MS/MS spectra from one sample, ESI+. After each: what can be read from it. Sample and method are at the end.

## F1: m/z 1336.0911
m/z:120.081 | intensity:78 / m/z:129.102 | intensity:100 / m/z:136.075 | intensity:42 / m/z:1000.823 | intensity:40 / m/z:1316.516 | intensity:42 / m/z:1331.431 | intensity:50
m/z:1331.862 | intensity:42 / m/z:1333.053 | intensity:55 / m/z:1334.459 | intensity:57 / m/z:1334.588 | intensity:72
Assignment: Small ions: 136.075 C8H10NO+, 129.102 C6H13N2O+, 120.081 C8H10N+. Retention time: 473 s.

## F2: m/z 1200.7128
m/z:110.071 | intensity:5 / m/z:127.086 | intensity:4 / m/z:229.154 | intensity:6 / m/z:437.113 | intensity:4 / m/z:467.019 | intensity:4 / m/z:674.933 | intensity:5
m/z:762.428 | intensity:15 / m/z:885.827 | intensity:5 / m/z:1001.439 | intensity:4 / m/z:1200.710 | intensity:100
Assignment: Small ions: 127.086 C6H11N2O+, 110.071 C5H8N3+. Retention time: 488 s.

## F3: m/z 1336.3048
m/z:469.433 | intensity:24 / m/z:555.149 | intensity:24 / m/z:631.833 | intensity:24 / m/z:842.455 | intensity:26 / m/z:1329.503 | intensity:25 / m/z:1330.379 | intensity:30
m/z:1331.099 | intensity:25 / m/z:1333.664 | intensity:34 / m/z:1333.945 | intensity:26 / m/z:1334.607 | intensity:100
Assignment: Unknown. Retention time: 495 s.

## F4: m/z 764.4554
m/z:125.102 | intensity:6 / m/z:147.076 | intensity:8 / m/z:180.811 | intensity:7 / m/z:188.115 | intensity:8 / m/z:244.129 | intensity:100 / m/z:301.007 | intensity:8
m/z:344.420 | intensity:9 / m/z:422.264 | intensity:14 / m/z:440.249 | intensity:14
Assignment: Ion formula probably C37H62N7O10+. Estimated probability 0.68. Retention time: 498 s.
Assigned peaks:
422.264 C22H36N3O5+
244.129 C10H18N3O4+
147.076 C5H11N2O3+

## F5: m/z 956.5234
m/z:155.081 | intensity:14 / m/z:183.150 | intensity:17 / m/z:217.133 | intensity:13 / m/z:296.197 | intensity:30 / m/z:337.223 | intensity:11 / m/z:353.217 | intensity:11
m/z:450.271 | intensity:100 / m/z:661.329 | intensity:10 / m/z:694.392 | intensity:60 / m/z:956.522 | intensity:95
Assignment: Small ions: 155.081 C7H11N2O2+. Retention time: 499 s.

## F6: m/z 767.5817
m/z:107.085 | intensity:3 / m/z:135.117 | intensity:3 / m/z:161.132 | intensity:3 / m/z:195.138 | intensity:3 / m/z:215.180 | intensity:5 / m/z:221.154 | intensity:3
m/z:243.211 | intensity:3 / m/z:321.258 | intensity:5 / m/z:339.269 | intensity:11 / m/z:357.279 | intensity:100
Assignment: [M+H]+ of C48H78O7; a weak lead is CC(CCC(=O)OC1CCC2(C)C(CCC3C2CC(O)C2(C)C(C(C)CCC(=O)O)CCC32)C1)C1CCC2C3CCC4CC(O)CCC4(C)C3CC(O)C12C or something close to it. Likely class: Steroids and steroid derivatives. Estimated probability 0.51. Retention time: 538 s.
Assigned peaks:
357.279 C24H37O2+
321.258 C24H33+
215.180 C16H23+

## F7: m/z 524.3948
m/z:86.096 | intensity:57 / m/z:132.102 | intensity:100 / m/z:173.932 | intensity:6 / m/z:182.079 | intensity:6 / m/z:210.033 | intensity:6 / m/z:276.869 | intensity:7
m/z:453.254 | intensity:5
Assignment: Candidate ion formulas, none certain: C30H54NO6+ (68% of fragment height). Assuming C30H54NO6+: main product ions: 132.102 C6H14NO2+, 86.096 C5H12N+. Retention time: 540 s.

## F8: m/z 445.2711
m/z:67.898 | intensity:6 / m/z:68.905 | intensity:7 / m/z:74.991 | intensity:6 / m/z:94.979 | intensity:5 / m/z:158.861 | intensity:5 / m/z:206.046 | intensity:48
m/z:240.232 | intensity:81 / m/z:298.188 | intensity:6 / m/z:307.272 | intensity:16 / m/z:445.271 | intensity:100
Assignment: [M+Na]+ of C20H42N2O5S; probably CCCCCCCCCCCC(=O)NCCC[N+](C)(C)CC(O)CS(=O)(=O)[O-] or a near isomer. Likely class: Fatty Acyls. Estimated probability 0.77. Retention time: 555 s.
Assigned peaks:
445.271 C20H42N2NaO5S+ (precursor)
307.272 C17H36N2NaO+
240.232 C15H30NO+
206.046 C5H13NNaO4S+
94.979 CH3O3S+
74.991 C2H3OS+
Chance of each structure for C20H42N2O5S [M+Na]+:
CCCCCCCCCCCC(=O)NCCC[N+](C)(C)CC(O)CS(=O)(=O)[O-] 0.77
none of these 0.23

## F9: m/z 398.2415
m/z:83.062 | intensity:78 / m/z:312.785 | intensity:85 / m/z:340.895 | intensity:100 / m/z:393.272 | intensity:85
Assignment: Composition C21H33N3NaO3+; not identified further. This ion alone may not settle the call. Much of the strong signal is not assigned to this ion. Retention time: 579 s.

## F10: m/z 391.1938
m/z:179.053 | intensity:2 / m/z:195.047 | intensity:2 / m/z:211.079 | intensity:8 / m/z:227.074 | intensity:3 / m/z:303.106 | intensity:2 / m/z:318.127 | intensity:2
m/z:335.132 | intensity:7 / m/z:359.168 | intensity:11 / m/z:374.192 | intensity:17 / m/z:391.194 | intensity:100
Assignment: Losses from the precursor: CH4O to 359.168, C4H8 to 335.132. Candidate ion formulas, none certain: C22H31O4S+ (76% of fragment height). Assuming C22H31O4S+: fragment formulas: 359.168 C21H27O3S+, 335.132 C18H23O4S+, 303.106 C17H19O3S+, 227.074 C11H15O3S+, 211.079 C11H15O2S+, 195.047 C10H11O2S+, 179.053 C10H11OS+. Retention time: 586 s.

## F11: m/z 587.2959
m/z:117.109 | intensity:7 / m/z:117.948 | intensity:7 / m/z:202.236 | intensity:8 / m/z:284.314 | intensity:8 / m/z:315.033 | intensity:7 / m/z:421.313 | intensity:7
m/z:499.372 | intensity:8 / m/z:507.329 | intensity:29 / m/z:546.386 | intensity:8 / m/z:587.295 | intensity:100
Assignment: Ion formula probably C27H49NaO10P+. This ion alone may not settle the call. Retention time: 629 s.

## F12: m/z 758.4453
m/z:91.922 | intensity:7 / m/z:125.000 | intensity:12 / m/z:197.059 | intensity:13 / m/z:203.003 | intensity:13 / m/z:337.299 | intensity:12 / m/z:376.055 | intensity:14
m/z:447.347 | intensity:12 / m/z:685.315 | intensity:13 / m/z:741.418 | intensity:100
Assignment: Losses from the precursor: NH3 to 741.418. Retention time: 643 s.

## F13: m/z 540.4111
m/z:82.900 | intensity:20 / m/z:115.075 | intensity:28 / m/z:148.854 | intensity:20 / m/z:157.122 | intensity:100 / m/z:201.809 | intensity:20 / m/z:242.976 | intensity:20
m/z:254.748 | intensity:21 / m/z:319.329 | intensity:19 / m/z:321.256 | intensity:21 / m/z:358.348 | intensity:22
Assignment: Ion formula probably C27H58NO9+. This ion alone may not settle the call. Retention time: 648 s.

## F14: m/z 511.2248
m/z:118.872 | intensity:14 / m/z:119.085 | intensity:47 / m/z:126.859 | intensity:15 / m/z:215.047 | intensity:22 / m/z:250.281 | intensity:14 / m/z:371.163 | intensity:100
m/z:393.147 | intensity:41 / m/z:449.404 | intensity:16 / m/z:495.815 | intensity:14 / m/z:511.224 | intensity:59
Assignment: Small ions: 119.085 C9H11+. Candidate ion formulas, none certain: C30H36ClO5+ (59% of fragment height). Retention time: 659 s.

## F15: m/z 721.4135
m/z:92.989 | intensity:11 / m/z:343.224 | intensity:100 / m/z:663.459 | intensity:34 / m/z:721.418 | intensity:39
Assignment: Ion formula probably C37H62NaO12+. Estimated probability 0.54. Retention time: 707 s.
Assigned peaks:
721.418 C37H62NaO12+ (precursor)
343.224 C20H32NaO3+
Chance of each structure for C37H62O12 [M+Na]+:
Laidlomycin, CCC(=O)OC(C(C)C(=O)O)C(C)C1OC2(CCC(C)(C3CCC(C)(C4OC(C5OC(O)(CO)C(C)CC5C)CC4C)O3)O2)CC(O)C1C 0.30
none of these 0.70

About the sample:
Mass spectrometer: Orbitrap Fusion Lumos
Preparation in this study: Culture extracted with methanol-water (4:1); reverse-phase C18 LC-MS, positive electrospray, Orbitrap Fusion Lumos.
Material: culture
Extract: methanol-water (4:1)
Run type: medium control
Treatment: cholic acid and deoxycholic acid without GR-7
Method: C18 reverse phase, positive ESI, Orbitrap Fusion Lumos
Title: Bile salt hydrolase Inhibitor (GR-7) and Cholic acid (CA)/Deoxycholic Acid (DCA) treated Bifidobacterium Samples
